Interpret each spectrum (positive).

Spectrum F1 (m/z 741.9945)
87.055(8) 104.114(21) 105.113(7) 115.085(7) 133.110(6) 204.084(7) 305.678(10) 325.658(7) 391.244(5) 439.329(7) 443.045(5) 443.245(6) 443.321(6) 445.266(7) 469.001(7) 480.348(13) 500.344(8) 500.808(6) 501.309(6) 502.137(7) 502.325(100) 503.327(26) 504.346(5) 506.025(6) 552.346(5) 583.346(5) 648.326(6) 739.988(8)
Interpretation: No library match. No confident formula. By mass alone: 105.113 C3H13N4+, 87.055 C3H7N2O+. RT = 7.0 min

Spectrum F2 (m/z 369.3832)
85.114(12) 94.081(12) 97.072(9) 107.094(10) 111.090(13) 111.124(12) 123.085(8) 137.103(10) 138.056(8) 173.139(7) 175.149(8) [C13H19+] 188.153(7) 191.008(7) 191.060(9) 197.075(7) 209.124(7) 219.215(10) 251.185(10) 253.107(7) 253.145(7) 268.262(8) [C17H34NO+] 309.196(8) 311.202(8) 313.190(8) 322.275(10) 324.287(10) 324.326(100) [C21H42NO+ (C2H7N lost)] 325.328(14)
Interpretation: C23H49N2O+; most likely C23H48N2O as [M+H]+. No structure assigned. (p = 0.84). RT = 7.9 min.
Ranked candidates for C23H48N2O [M+H]+: Stearamidopropyl dimethylamine, CCCCCCCCCCCCCCCCCC(=O)NCCCN(C)C (0.46) | N-[3-(dimethylamino)propyl]-16-methylheptadecanamide, CC(C)CCCCCCCCCCCCCCC(=O)NCCCN(C)C (0.10) | N-[1-(dimethylamino)propan-2-yl]octadecanamide, CCCCCCCCCCCCCCCCCC(=O)NC(C)CN(C)C (0.05) | none of these (0.39)

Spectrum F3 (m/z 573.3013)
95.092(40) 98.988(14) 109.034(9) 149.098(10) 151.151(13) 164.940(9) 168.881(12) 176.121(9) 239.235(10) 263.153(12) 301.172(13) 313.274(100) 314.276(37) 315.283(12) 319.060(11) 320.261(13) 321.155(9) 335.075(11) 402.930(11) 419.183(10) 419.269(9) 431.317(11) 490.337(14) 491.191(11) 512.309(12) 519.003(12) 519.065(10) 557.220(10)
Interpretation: Ion formula probably C25H50O12P+. This scan alone may not settle the call. RT = 6.7 min

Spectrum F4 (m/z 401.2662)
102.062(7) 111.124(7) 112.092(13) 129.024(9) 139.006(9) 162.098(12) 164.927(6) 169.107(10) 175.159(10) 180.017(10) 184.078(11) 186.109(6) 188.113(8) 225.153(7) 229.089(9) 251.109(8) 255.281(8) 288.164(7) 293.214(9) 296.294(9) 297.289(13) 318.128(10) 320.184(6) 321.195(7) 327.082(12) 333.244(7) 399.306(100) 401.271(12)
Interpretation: Ion formula probably C23H38NaO4+. Another ion of the same compound would help confirm this. Some main peaks are unassigned, so the spectrum may be mixed. RT = 8.1 min

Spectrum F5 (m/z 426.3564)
70.959(9) 85.038(15) 86.044(9) 107.089(12) 111.130(9) 161.981(7) 164.146(6) 173.131(6) 181.155(6) 184.083(7) 207.214(8) 227.125(7) 252.961(6) 265.121(5) 265.257(6) 269.172(6) 296.148(10) 311.236(6) 316.674(6) 324.247(6) 324.325(100) [C21H42NO+] 325.178(6) 325.329(36) 347.241(6) 350.118(8) 355.240(7) 368.340(6) 426.354(15) [C25H48NO4+ (precursor)]
Interpretation: Ion formula probably C25H48NO4+. This scan alone may not settle the call. (p = 0.79). RT = 7.5 min

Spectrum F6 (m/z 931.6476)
151.080(6) 216.930(5) [C2H3O8P2+] 231.952(6) 234.749(6) 294.306(5) 295.324(5) 312.324(7) 327.677(6) 354.838(5) 416.253(5) 417.275(6) 423.288(8) 448.318(6) [C23H47NO5P+] 465.108(5) 466.328(100) [C23H49NO6P+] 467.328(27) 468.334(10) 489.315(5) 491.300(5) 497.102(6) 510.304(6) 537.401(8) 538.487(5) 593.093(5) 605.175(6) 646.242(5) 655.161(5) 664.224(6)
Interpretation: Ion formula probably C46H97N2O12P2+. This scan alone may not settle the call. (p = 0.89). RT = 7.6 min

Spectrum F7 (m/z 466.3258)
85.091(6) 98.991(8) 100.047(5) 113.127(5) 130.129(4) 131.006(5) 142.033(4) 155.013(9) 198.055(4) 199.102(4) 207.145(5) 294.314(100) [C20H40N+] 294.353(6) 295.118(4) 295.318(36) 296.321(12) 312.325(29) [C20H42NO+] 313.328(6) 315.192(5) [C13H32O6P+] 352.853(6) 389.139(4) 392.292(5) [C20H43NO4P+ (C3H6O2 lost)] 393.297(7) 448.314(8) 449.313(5) 463.295(7) 464.308(7) 466.327(6) [C23H49NO6P+ (precursor)]
Interpretation: Tentatively the lipid LPE O-18:1 (C23H48NO6P, [M+H]+). This scan alone may not settle the call. (p = 0.68). RT = 7.6 min

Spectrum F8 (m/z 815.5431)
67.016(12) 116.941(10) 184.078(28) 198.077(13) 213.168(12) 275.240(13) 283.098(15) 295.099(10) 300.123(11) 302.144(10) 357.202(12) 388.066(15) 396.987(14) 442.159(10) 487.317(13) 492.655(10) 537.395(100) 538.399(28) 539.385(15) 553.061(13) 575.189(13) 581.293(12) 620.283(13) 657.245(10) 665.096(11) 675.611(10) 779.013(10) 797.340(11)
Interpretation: Ion formula probably C44H80O11P+. Another ion of the same compound would help confirm this. RT = 7.5 min

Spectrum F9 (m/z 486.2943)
104.116(9) 105.116(10) 118.925(8) 136.944(10) 161.002(11) 161.936(10) 176.118(15) 176.999(44) 178.854(8) 184.074(16) 204.002(8) 242.286(14) 242.958(8) 280.023(12) 292.190(9) [C15H27NNaO3+] 292.304(10) 354.144(8) 363.319(9) 425.241(18) [C21H39NaO5P+ (C2H7NO lost)] 426.256(8) 441.228(10) 443.004(9) 443.252(100) [C21H41NaO6P+ (C2H5N lost)] 444.259(38) 459.231(10) 478.324(8) 483.362(10) 484.395(8)
Interpretation: Ion formula probably C23H46NNaO6P+. Likely class: Glycerophospholipids. (p = 0.82). RT = 7.1 min

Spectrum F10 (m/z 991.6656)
66.999(9) 104.114(16) 143.116(6) 184.083(6) 227.197(7) 307.223(8) [C14H31N2O5+] 339.194(7) 420.787(6) 459.243(6) 478.332(6) 480.351(6) 489.311(5) 496.336(100) 497.341(25) 499.338(9) 500.321(7) 510.362(6) 518.321(17) 519.326(11) 592.247(7) 599.432(6) 636.792(6) 649.379(7) 776.068(6) 790.293(6) 931.005(8) 988.574(11) 991.656(35)
Interpretation: The ion is C48H101N2O14P2+. This scan alone may not settle the call. (p = 0.95). RT = 6.8 min

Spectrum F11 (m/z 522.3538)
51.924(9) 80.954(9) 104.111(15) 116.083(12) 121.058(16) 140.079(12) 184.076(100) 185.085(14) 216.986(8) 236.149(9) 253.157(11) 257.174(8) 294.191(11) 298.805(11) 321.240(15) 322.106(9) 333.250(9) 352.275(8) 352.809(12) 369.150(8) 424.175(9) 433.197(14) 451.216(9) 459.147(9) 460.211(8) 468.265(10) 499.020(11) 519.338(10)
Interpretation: The ion is C26H53NO7P+. RT = 6.9 min

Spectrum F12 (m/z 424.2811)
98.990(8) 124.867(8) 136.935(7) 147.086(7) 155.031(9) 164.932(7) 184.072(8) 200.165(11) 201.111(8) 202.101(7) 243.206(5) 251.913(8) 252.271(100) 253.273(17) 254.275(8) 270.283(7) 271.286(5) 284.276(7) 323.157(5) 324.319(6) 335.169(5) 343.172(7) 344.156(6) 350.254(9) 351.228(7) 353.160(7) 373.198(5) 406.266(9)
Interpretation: Ion formula probably C20H43NO6P+. RT = 6.6 min

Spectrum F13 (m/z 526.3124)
81.075(7) 86.103(9) 88.049(13) 98.990(14) 106.055(8) 114.104(8) 155.013(15) 173.030(15) 184.076(100) [C12H10NO+] 185.078(25) 196.948(9) [C3H2O8P+] 227.202(9) 233.119(10) 237.118(8) 251.222(7) 262.122(7) [C18H16NO+] 262.158(7) 267.297(8) 311.152(7) 341.306(90) [C21H41O3+] 341.373(10) 342.307(47) 354.302(31) [C21H40NO3+] 355.262(7) [C17H40O5P+] 355.302(8) 363.325(7) 463.044(8) 507.367(9)
Interpretation: Likely the lipid LPS 18:0 (C24H48NO9P, [M+H]+). (p = 0.75). RT = 7.4 min

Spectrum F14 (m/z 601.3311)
85.110(8) 97.107(9) 98.990(8) 101.064(8) 109.032(8) 120.087(9) 155.013(27) 159.067(8) 163.061(7) [C6H11O5+] 184.085(8) 243.023(8) 261.038(12) 267.272(8) 270.956(8) 307.175(8) [C14H27O7+] 310.840(8) 341.248(9) 341.304(100) [C21H41O3+] 342.307(23) 371.164(11) 427.222(8) 430.313(8) 446.260(8) 467.039(8) 502.306(8) 546.312(8) 560.330(8) 565.296(12)
Interpretation: Likely the lipid LPI 18:0 (C27H53O12P, [M+H]+). This scan alone may not settle the call. (p = 0.70). RT = 7.3 min

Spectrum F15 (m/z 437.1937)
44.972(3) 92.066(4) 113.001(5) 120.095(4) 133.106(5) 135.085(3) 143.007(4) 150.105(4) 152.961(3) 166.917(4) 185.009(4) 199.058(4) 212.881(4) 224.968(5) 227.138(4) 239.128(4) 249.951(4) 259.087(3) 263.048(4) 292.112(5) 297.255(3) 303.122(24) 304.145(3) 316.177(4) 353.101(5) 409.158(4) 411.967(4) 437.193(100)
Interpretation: Ion formula probably C24H30NaO6+. RT = 6.2 min

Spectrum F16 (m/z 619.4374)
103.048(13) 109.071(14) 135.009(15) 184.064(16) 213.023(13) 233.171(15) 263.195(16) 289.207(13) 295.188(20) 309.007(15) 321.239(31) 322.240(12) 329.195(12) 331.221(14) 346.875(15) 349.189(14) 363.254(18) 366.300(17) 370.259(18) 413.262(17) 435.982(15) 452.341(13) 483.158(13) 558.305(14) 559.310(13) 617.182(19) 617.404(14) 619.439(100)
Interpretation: Ion formula probably C31H64NaO10+. Another ion of the same compound would help confirm this. Some main peaks are unassigned, so the spectrum may be mixed. RT = 7.8 min

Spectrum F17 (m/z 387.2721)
178.125(13) 179.125(4) 205.133(100) [C12H17N2O+] 206.136(12)
Interpretation: Ion formula probably C20H36N4NaO2+. This scan alone may not settle the call. (p = 0.76). RT = 4.1 min

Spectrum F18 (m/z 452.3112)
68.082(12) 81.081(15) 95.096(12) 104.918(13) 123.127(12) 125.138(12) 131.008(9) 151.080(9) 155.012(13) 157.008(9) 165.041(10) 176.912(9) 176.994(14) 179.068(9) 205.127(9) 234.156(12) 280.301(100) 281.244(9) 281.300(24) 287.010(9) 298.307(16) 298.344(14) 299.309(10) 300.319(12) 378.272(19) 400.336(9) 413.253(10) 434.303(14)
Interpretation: Ion formula probably C22H47NO6P+. This scan alone may not settle the call. RT = 7.3 min

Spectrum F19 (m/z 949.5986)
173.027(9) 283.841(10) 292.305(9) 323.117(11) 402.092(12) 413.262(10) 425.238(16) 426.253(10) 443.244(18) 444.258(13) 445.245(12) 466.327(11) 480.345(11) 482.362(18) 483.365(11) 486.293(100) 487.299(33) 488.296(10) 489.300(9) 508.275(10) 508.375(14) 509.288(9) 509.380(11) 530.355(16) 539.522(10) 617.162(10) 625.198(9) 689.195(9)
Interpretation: Ion formula probably C46H92N2NaO12P2+. Another ion of the same compound would help confirm this. (p = 0.77). RT = 7.1 min

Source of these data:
Species: Mus musculus
Acquired on: maXis
Study design: Metabolomes of organs from germ-free and specific pathogen free female mice were profiled to see how the microbiota shapes the chemistry of many body sites. Tissues were extracted with ethanol-water or methanol-water, with blanks and pooled mixes included.
Health: healthy
Genotype: germ free
Sex: female
Method: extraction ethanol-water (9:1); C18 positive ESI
Extract: ethanol-water (9:1)
Project: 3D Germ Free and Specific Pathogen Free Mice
Keywords: mouse
MassIVE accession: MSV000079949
